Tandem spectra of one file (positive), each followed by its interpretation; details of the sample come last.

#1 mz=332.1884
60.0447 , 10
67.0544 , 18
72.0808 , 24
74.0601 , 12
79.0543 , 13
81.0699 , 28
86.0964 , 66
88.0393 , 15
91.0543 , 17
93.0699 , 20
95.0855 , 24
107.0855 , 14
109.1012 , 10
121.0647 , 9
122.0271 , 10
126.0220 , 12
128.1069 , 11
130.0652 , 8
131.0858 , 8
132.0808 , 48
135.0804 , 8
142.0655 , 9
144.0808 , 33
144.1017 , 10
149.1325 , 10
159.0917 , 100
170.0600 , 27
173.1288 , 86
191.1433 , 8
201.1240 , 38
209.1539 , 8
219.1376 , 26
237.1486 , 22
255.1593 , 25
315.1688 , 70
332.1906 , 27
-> Ion formula probably C16H30NO4S+. This scan alone may not settle the call. Confidence 0.89. Eluted at 2.5 min.
Peak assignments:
m/z 67.0544 C5H7+
m/z 79.0543 C6H7+
m/z 81.0699 C6H9+
m/z 91.0543 C7H7+
m/z 93.0699 C7H9+
m/z 95.0855 C7H11+
m/z 107.0855 C8H11+
m/z 109.1012 C8H13+
m/z 121.0647 C8H9O+
m/z 131.0858 C10H11+
m/z 135.0804 C9H11O+
m/z 149.1325 C11H17+
m/z 191.1433 C13H19O+
m/z 209.1539 C13H21O2+
m/z 219.1376 C14H19O2+
m/z 237.1486 C14H21O3+ loss of C2H9NOS
m/z 255.1593 C14H23O4+ loss of C2H7NS
m/z 332.1906 C16H30NO4S+ (precursor)

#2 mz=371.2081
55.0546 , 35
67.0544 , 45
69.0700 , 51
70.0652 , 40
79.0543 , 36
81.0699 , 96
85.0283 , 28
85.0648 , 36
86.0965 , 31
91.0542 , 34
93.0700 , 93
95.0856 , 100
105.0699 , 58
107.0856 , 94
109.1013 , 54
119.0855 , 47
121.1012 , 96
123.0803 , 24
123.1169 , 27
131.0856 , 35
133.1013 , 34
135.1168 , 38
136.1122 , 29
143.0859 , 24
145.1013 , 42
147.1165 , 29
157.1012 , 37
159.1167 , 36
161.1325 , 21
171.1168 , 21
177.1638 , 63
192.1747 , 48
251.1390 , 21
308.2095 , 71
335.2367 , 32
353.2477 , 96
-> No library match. Formula: undetermined. Small ions: 171.1168 C13H15+, 161.1325 C12H17+, 159.1167 C12H15+, 157.1012 C12H13+, 147.1165 C11H15+, 145.1013 C11H13+, 143.0859 C11H11+, 136.1122 C9H14N+, 135.1168 C10H15+, 133.1013 C10H13+, 131.0856 C10H11+, 123.1169 C9H15+, 123.0803 C8H11O+, 121.1012 C9H13+, 119.0855 C9H11+, 109.1013 C8H13+, 107.0856 C8H11+, 105.0699 C8H9+, 95.0856 C7H11+, 93.0700 C7H9+, 91.0542 C7H7+, 86.0965 C5H12N+, 85.0648 C5H9O+, 85.0283 C4H5O2+, 81.0699 C6H9+, 79.0543 C6H7+, 70.0652 C4H8N+, 69.0700 C5H9+, 67.0544 C5H7+, 55.0546 C4H7+. Often a marker: 91.0542 (benzyl or tropylium), 86.0965 (leucine or isoleucine immonium), 70.0652 (proline immonium); isomers are possible. Eluted at 2.5 min.

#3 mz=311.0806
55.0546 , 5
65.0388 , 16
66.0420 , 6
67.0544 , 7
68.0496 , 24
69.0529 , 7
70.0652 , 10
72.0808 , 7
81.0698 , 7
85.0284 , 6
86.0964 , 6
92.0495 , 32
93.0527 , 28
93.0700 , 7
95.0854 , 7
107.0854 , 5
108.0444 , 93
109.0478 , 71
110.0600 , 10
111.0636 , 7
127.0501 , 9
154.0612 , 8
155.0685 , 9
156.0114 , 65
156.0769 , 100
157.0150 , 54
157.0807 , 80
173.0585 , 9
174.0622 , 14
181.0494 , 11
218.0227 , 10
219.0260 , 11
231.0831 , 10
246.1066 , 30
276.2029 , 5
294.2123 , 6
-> Tentatively Sulfadimethoxine, COc1cc(NS(=O)(=O)c2ccc(N)cc2)nc(OC)n1 (C12H14N4O4S, [M+H]+). Confidence 0.69. Eluted at 2.5 min.
Peak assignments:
m/z 55.0546 C4H7+
m/z 65.0388 C5H5+
m/z 67.0544 C5H7+
m/z 68.0496 C4H6N+
m/z 70.0652 C4H8N+
m/z 72.0808 C4H10N+
m/z 81.0698 C6H9+
m/z 85.0284 C4H5O2+
m/z 92.0495 C6H6N+
m/z 93.0700 C7H9+
m/z 95.0854 C7H11+
m/z 107.0854 C8H11+
m/z 108.0444 C6H6NO+
m/z 110.0600 C6H8NO+
m/z 127.0501 C5H7N2O2+
m/z 154.0612 C6H8N3O2+
m/z 156.0114 C6H6NO2S+
m/z 156.0769 C6H10N3O2+
m/z 181.0494 C9H9O4+
m/z 218.0227 C6H8N3O4S+ loss of C6H7N
Candidates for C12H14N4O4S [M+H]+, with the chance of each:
Sulfadimethoxine, COc1cc(NS(=O)(=O)c2ccc(N)cc2)nc(OC)n1 (0.69)
sulphamoprine, COc1cc(OC)nc(NS(=O)(=O)c2ccc(N)cc2)n1 (0.17)
Sulfadoxine, COc1ncnc(NS(=O)(=O)c2ccc(N)cc2)c1OC (0.06)
not listed (0.08)

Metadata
Sample origin: Mus musculus
Instrument: Q Exactive
Study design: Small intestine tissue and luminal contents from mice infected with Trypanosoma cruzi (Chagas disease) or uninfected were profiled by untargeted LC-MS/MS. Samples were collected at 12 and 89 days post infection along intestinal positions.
Time: 12 days post infection
Material: small intestine contents
Treatment: Trypanosoma cruzi infection
Method: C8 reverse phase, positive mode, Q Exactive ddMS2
Study: Mice GIMap Small-Intestine Positive
MassIVE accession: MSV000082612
